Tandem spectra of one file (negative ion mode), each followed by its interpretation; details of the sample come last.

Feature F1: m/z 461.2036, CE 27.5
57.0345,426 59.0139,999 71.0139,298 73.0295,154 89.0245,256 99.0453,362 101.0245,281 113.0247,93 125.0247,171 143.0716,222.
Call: Tentative formulas, best first: C21H33O11-, score 0.73; C22H29N4O7-, score 0.20. Assuming C21H33O11-: fragment formulas: 143.0716 C7H11O3-, 125.0247 C6H5O3-, 113.0247 C5H5O3-, 101.0245 C4H5O3-, 99.0453 C5H7O2-, 89.0245 C3H5O3-, 73.0295 C3H5O2-, 71.0139 C3H3O2-, 59.0139 C2H3O2-, 57.0345 C3H5O-.

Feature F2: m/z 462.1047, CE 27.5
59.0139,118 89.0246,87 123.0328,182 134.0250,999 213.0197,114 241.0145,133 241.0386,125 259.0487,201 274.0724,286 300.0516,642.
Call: Neutral losses: C6H10O5 to 300.0516. Tentative formulas, best first: C21H20NO11-, score 0.89. Top candidate: [M-H]- of C21H21NO11. Assuming C21H20NO11-: assigned ions: 300.0516 C15H10NO6-, 274.0724 C14H12NO5-, 134.0250 C7H4NO2-, 89.0246 C3H5O3-, 59.0139 C2H3O2-.

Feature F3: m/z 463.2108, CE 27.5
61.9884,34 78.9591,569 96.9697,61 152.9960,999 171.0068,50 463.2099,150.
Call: Ion C21H36O9P-, likely [M-H]- of C21H37O9P; structure open. Likely class: Glycerophospholipids.
Fragment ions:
  m/z 78.9591 O3P-
  m/z 96.9697 H2O4P-
  m/z 152.9960 C3H6O5P-
  m/z 171.0068 C3H8O6P-
  m/z 463.2099 C21H36O9P- (precursor)

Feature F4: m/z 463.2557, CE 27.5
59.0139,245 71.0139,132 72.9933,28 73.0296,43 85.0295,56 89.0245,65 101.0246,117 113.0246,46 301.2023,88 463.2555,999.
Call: Ion C22H39O10-, likely [M-H]- of C22H40O10; structure open.
Fragment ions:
  m/z 59.0139 C2H3O2-
  m/z 71.0139 C3H3O2-
  m/z 72.9933 C2HO3-
  m/z 73.0296 C3H5O2-
  m/z 85.0295 C4H5O2-
  m/z 89.0245 C3H5O3-
  m/z 101.0246 C4H5O3-
  m/z 113.0246 C5H5O3-
  m/z 301.2023 C16H29O5-
  m/z 463.2555 C22H39O10- (precursor)

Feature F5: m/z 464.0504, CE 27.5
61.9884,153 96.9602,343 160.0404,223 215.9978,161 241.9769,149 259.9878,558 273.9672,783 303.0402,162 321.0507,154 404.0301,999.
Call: Neutral losses: C2H4O2 to 404.0301. Tentative formulas, best first: C16H18NO13S-, score 0.29.

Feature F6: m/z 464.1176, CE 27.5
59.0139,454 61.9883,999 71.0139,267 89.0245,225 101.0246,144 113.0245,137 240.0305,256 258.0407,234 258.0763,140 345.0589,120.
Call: Small ions: 113.0245 C5H5O3-, 101.0246 C4H5O3-, 89.0245 C3H5O3-, 71.0139 C3H3O2-, 59.0139 C2H3O2-.

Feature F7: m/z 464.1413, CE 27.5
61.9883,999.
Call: Tentative formulas, best first: C18H26NO13-, score 0.87.

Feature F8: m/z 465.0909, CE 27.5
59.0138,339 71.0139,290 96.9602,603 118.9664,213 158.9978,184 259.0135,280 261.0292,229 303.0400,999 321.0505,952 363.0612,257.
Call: Neutral losses: C6H10O5 to 303.0400. Small ions: 71.0139 C3H3O2-, 59.0138 C2H3O2-. Tentative formulas, best first: C19H21N4O6S2-, score 0.22.

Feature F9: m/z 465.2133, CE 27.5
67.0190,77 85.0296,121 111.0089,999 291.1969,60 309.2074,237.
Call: Tentative formulas, best first: C24H33O9-, score 0.89. Top candidate: [M-H]- of C24H34O9. Assuming C24H33O9-: main product ions: 309.2074 C18H29O4-, 291.1969 C18H27O3-, 111.0089 C5H3O3-, 85.0296 C4H5O2-, 67.0190 C4H3O-.

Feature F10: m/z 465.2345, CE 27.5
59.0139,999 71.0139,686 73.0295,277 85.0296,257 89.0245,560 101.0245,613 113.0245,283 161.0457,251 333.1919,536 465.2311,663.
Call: Neutral losses: C5H8O4 to 333.1919. Tentative formulas, best first: C21H37O11-, score 0.90. Assuming C21H37O11-: peaks explained: 333.1919 C16H29O7-, 161.0457 C6H9O5-, 113.0245 C5H5O3-, 101.0245 C4H5O3-, 89.0245 C3H5O3-, 85.0296 C4H5O2-, 73.0295 C3H5O2-, 71.0139 C3H3O2-, 59.0139 C2H3O2-.

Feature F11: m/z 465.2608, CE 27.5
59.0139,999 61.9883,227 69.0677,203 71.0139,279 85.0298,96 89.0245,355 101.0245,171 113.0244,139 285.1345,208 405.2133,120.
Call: Tentative formulas, best first: C24H37N2O7-, score 0.59; C22H42O8P-, score 0.32. Assuming C24H37N2O7-: peaks explained: 285.1345 C14H21O6-, 113.0244 C5H5O3-, 101.0245 C4H5O3-, 89.0245 C3H5O3-, 85.0298 C4H5O2-, 71.0139 C3H3O2-, 59.0139 C2H3O2-.

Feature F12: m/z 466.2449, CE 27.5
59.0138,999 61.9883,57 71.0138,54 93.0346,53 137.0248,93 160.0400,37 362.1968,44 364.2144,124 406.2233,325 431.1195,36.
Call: Tentative composition C24H36NO8-.
Fragment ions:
  m/z 59.0138 C2H3O2-
  m/z 71.0138 C3H3O2-
  m/z 93.0346 C6H5O-
  m/z 137.0248 C7H5O3-
  m/z 362.1968 C20H28NO5-
  m/z 364.2144 C20H30NO5-
  m/z 406.2233 C22H32NO6- loss of C2H4O2

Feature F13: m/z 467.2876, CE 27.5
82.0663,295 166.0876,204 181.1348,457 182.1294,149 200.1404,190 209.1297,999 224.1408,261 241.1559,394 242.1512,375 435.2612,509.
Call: Neutral losses: CH4O to 435.2612. Small ions: 82.0663 C5H8N-. Tentative formulas, best first: C23H39N4O6-, score 0.29.

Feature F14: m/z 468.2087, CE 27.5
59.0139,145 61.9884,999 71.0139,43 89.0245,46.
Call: Tentative formulas, best first: C19H34NO12-, score 0.86. Assuming C19H34NO12-: peaks explained: 89.0245 C3H5O3-, 71.0139 C3H3O2-, 59.0139 C2H3O2-.

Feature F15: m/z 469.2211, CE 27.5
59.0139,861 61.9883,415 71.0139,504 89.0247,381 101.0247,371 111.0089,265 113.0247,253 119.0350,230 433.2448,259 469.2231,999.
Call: Neutral losses: HCl to 433.2448. Small ions: 113.0247 C5H5O3-, 111.0089 C5H3O3-, 101.0247 C4H5O3-, 89.0247 C3H5O3-, 71.0139 C3H3O2-, 59.0139 C2H3O2-.

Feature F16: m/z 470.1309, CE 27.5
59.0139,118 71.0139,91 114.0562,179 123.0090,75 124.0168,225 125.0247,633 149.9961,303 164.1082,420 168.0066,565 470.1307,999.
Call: Tentative formulas, best first: C20H24NO12-, score 0.90. Top candidate: [M-H]- of C20H25NO12. Assuming C20H24NO12-: peaks explained: 164.1082 C10H14NO-, 125.0247 C6H5O3-, 114.0562 C5H8NO2-, 71.0139 C3H3O2-, 59.0139 C2H3O2-.

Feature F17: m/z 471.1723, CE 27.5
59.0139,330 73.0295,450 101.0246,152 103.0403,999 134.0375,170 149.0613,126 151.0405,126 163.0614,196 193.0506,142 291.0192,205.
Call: Ion C18H31O14-, likely [M-H]- of C18H32O14; structure open.
Fragment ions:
  m/z 59.0139 C2H3O2-
  m/z 73.0295 C3H5O2-
  m/z 101.0246 C4H5O3-
  m/z 103.0403 C4H7O3-
  m/z 134.0375 C8H6O2-•
  m/z 149.0613 C9H9O2-
  m/z 151.0405 C8H7O3-
  m/z 163.0614 C6H11O5-
  m/z 193.0506 C10H9O4-

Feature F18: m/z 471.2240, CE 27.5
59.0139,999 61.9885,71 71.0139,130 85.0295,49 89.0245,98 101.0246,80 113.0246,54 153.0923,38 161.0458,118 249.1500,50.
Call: Ion C23H35O10-, likely [M-H]- of C23H36O10; structure open. Likely class: Prenol lipids.
Fragment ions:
  m/z 59.0139 C2H3O2-
  m/z 71.0139 C3H3O2-
  m/z 85.0295 C4H5O2-
  m/z 89.0245 C3H5O3-
  m/z 101.0246 C4H5O3-
  m/z 113.0246 C5H5O3-
  m/z 161.0458 C6H9O5-
  m/z 249.1500 C15H21O3-

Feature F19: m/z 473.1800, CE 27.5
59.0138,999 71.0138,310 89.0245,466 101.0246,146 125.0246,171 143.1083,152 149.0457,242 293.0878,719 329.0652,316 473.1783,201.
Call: Small ions: 143.1083 C8H15O2-, 125.0246 C6H5O3-, 101.0246 C4H5O3-, 89.0245 C3H5O3-, 71.0138 C3H3O2-, 59.0138 C2H3O2-.

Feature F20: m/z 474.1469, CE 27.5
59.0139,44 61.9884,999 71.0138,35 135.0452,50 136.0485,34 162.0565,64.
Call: Unassigned.

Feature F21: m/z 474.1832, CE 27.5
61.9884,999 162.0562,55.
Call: Tentative formulas, best first: C28H29NO4P-, score 0.17.

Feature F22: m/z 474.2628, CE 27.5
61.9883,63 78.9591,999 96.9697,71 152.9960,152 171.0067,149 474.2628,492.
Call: [M-H]- of C23H42NO7P; a weak lead is GP-NAE 18:3, CCC=CCC=CCC=CCCCCCCCC(=O)NCCOP(=O)(O)OCC(O)CO or something close to it. Likely class: Glycerophospholipids.
Fragment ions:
  m/z 78.9591 O3P-
  m/z 96.9697 H2O4P-
  m/z 152.9960 C3H6O5P-
  m/z 171.0067 C3H8O6P-
  m/z 474.2628 C23H41NO7P- (precursor)
Structure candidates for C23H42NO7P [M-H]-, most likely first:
  GP-NAE 18:3, CCC=CCC=CCC=CCCCCCCCC(=O)NCCOP(=O)(O)OCC(O)CO, p=58%
  CCC=CCC=CCC=CCCCCCCCC(=O)C(CN)OP(=O)(O)OCC(O)CO, p=6%
  none of these, p=36%

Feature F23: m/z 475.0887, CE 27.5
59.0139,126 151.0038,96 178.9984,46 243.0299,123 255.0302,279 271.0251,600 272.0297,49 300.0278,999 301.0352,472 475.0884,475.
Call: [M-H]- of C22H20O12; a weak lead is CC(=O)OC1C(CO)OC(Oc2c(-c3ccc(O)c(O)c3)oc3cc(O)cc(O)c3c2=O)C1O or something close to it.
Fragment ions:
  m/z 59.0139 C2H3O2-
  m/z 243.0299 C13H7O5-
  m/z 300.0278 C15H8O7-•
  m/z 301.0352 C15H9O7-
  m/z 475.0884 C22H19O12- (precursor)

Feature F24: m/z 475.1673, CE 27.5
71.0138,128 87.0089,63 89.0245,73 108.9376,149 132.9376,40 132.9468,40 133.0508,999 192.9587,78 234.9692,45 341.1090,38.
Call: Small ions: 133.0508 C5H9O4-, 89.0245 C3H5O3-, 87.0089 C3H3O3-, 71.0138 C3H3O2-.

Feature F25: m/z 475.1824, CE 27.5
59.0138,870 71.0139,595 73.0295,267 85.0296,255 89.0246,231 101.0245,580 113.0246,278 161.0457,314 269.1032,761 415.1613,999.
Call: [M+CH3COO]- of C19H28O10; a weak lead is CC1OC(OCc2ccccc2)C(O)C(OC2OC(CO)C(O)C(O)C2O)C1O or something close to it.
Fragment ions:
  m/z 59.0138 C2H3O2-
  m/z 71.0139 C3H3O2-
  m/z 73.0295 C3H5O2-
  m/z 85.0296 C4H5O2-
  m/z 89.0246 C3H5O3-
  m/z 101.0245 C4H5O3-
  m/z 113.0246 C5H5O3-
  m/z 161.0457 C6H9O5-
  m/z 269.1032 C13H17O6-
  m/z 415.1613 C19H27O10- loss of C2H4O2

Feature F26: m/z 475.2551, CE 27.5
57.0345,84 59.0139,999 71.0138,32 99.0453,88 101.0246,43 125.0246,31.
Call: Tentative composition C23H39O10-.
Fragment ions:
  m/z 57.0345 C3H5O-
  m/z 59.0139 C2H3O2-
  m/z 99.0453 C5H7O2-
  m/z 101.0246 C4H5O3-

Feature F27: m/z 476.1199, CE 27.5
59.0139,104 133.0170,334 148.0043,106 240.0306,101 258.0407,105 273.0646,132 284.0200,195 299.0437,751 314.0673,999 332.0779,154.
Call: Ion C22H22NO11-, likely [M-H]- of C22H23NO11; structure open.
Fragment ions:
  m/z 59.0139 C2H3O2-
  m/z 258.0407 C13H8NO5-
  m/z 273.0646 C14H11NO5-•
  m/z 299.0437 C15H9NO6-•
  m/z 314.0673 C16H12NO6-
  m/z 332.0779 C16H14NO7-

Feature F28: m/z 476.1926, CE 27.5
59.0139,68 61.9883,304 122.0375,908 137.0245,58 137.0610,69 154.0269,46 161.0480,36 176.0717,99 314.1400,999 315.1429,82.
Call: Tentative composition C24H30NO9-.
Fragment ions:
  m/z 59.0139 C2H3O2-
  m/z 122.0375 C7H6O2-•
  m/z 137.0245 C7H5O3-
  m/z 137.0610 C8H9O2-
  m/z 176.0717 C10H10NO2-
  m/z 314.1400 C18H20NO4-

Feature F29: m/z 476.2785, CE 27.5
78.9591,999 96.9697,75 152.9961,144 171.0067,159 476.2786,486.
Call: [M-H]- of C23H44NO7P; probably GP-NAE 18:2, CCCCCC=CCC=CCCCCCCCC(=O)NCCOP(=O)(O)OCC(O)CO or a near isomer. Likely class: Glycerophospholipids.
Fragment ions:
  m/z 78.9591 O3P-
  m/z 96.9697 H2O4P-
  m/z 152.9961 C3H6O5P-
  m/z 171.0067 C3H8O6P-
  m/z 476.2786 C23H43NO7P- (precursor)
Structure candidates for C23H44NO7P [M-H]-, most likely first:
  GP-NAE 18:2, CCCCCC=CCC=CCCCCCCCC(=O)NCCOP(=O)(O)OCC(O)CO, p=78%
  none of these, p=22%

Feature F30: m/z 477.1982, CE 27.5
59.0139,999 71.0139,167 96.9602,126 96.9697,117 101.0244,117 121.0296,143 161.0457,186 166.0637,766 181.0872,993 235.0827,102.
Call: [M+CH3COO]- of C19H30O10; a weak lead is COc1cc(CCCO)ccc1OC(CO)COC1OC(CO)C(O)C(O)C1O or something close to it.
Fragment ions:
  m/z 59.0139 C2H3O2-
  m/z 71.0139 C3H3O2-
  m/z 101.0244 C4H5O3-
  m/z 121.0296 C7H5O2-
  m/z 161.0457 C6H9O5-
  m/z 166.0637 C9H10O3-•
  m/z 181.0872 C10H13O3-
  m/z 235.0827 C9H15O7-
Structure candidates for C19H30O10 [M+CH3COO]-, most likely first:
  COc1cc(CCCO)ccc1OC(CO)COC1OC(CO)C(O)C(O)C1O, p=53%
  none of these, p=47%

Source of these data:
Species named by the depositors: Aconitum carmichaelii
Acquired on: Q Exactive
Study: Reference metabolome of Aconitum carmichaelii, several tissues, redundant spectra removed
